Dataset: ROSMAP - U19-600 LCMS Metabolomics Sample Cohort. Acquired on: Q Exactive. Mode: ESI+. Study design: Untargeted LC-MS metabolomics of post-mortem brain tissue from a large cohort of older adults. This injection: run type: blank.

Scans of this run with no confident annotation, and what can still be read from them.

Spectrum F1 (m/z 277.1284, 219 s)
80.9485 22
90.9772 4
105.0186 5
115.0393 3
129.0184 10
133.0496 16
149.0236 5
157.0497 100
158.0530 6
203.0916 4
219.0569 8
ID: [M+H]+ of C12H20O7, probably Triethyl citrate, CCOC(=O)CC(O)(CC(=O)OCC)C(=O)OCC. Likely class: Carboxylic acids and derivatives. Estimated probability 0.85.
Fragment ions: 157.0497 C7H9O4+ | 149.0236 C8H5O3+ | 133.0496 C5H9O4+ | 129.0184 C5H5O4+ | 105.0186 C3H5O4+
Chance of each structure for C12H20O7 [M+H]+: 0.85 Triethyl citrate, CCOC(=O)CC(O)(CC(=O)OCC)C(=O)OCC | 0.15 none of these

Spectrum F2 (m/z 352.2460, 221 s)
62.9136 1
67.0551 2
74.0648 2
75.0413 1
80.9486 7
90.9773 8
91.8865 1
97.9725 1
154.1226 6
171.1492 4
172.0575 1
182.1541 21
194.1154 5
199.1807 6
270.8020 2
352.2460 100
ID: Tentative composition C18H35NNaO4+. Another ion of the same compound would help confirm this. Estimated probability 0.63.
Fragment ions: 352.2460 precursor | 194.1154 C9H17NNaO2+ | 182.1541 C11H20NO+ | 154.1226 C9H16NO+ | 67.0551 C5H7+

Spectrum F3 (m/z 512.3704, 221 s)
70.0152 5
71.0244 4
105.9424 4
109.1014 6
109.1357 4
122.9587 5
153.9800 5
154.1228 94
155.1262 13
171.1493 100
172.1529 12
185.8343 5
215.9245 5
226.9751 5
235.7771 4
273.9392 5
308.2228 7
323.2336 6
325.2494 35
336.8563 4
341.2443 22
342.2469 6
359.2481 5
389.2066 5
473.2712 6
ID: Small ions: 109.1014 C8H13+. Ranked ion formulas (unconfirmed): C27H50N3O6+ (score 0.14, explains 54%). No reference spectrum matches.

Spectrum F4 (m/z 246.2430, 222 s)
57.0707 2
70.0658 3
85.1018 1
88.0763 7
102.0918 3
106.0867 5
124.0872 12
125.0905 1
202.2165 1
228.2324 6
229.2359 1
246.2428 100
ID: Composition C14H32NO2+; not identified further. Likely class: Fatty Acyls. Estimated probability 1.00.
Fragment ions: 246.2428 precursor | 228.2324 C14H30NO+ (H2O lost) | 202.2165 C12H28NO+ (C2H4O lost) | 85.1018 C6H13+ | 57.0707 C4H9+

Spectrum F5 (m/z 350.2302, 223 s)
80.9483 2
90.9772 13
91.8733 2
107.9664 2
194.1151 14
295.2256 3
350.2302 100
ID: Tentative composition C18H33NNaO4+. A better scan would help confirm this.

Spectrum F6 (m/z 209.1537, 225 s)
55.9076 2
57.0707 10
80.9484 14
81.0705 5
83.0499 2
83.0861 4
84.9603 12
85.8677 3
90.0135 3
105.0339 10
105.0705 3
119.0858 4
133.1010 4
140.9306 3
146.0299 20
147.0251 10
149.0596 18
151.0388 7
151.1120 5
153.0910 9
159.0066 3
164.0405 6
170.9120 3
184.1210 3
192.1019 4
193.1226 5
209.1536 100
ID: Tentative composition C13H21O2+.

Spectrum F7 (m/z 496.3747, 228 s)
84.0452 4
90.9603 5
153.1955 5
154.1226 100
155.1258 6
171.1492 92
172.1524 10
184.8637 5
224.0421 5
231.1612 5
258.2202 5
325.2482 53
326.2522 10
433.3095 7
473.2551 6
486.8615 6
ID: Ranked ion formulas (unconfirmed): C27H50N3O5+ (score 0.19, explains 53%). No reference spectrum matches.

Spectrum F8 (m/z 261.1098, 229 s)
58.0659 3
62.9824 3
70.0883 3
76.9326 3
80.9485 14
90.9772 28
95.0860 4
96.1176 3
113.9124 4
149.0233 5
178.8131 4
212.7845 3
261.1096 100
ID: Composition C13H18NaO4+; not identified further. Another ion of the same compound would help confirm this.

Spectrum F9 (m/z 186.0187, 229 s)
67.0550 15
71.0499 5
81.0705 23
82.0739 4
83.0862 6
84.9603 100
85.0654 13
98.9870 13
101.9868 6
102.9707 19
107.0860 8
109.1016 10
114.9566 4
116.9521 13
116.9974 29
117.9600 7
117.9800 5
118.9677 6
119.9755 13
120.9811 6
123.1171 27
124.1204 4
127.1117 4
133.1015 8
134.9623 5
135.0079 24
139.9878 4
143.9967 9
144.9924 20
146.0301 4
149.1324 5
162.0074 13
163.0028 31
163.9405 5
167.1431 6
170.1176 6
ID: Formula: undetermined. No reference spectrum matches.

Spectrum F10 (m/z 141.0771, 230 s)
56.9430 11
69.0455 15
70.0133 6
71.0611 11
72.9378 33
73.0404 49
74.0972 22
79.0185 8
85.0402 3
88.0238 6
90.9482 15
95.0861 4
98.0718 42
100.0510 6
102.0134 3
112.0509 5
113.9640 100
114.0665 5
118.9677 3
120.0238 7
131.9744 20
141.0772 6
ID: Tentative composition C5H9N4O+. Some main peaks are unassigned, so the spectrum may be mixed.

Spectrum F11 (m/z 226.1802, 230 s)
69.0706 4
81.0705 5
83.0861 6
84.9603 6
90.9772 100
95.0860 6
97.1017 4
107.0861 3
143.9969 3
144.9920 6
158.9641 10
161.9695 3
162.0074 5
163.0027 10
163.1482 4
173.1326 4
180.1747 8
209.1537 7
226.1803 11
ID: Composition C13H24NO2+; not identified further. A better scan would help confirm this. Some main peaks are unassigned, so the spectrum may be mixed.

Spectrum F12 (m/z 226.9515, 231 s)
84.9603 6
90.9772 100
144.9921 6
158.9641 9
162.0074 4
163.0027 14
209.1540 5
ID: Reads as inorganic or metal-containing ion. Estimated probability 0.80.

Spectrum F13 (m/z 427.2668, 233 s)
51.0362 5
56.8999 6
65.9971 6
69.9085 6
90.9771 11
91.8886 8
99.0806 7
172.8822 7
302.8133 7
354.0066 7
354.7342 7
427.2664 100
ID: Composition C21H40NaO7+; not identified further. Another ion of the same compound would help confirm this.

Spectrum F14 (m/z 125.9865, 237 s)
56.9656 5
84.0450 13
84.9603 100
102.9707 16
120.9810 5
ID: Probably not a sample metabolite as such: calcium adduct ion, CaC3H4NO2+. Estimated probability 0.65.

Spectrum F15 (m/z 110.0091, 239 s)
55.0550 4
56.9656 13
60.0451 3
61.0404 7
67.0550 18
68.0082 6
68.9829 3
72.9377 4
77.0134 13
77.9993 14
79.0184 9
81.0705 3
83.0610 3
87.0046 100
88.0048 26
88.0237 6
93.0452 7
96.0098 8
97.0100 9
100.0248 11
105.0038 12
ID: Probably not a sample metabolite as such: magnesium adduct ion, MgC3H4NO2+. A better scan would help confirm this. Estimated probability 0.92.

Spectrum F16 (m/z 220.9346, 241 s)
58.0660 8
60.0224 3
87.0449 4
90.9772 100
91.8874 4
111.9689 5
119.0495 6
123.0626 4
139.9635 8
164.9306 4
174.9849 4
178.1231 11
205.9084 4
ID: Reads as inorganic or metal-containing ion. Estimated probability 0.80.
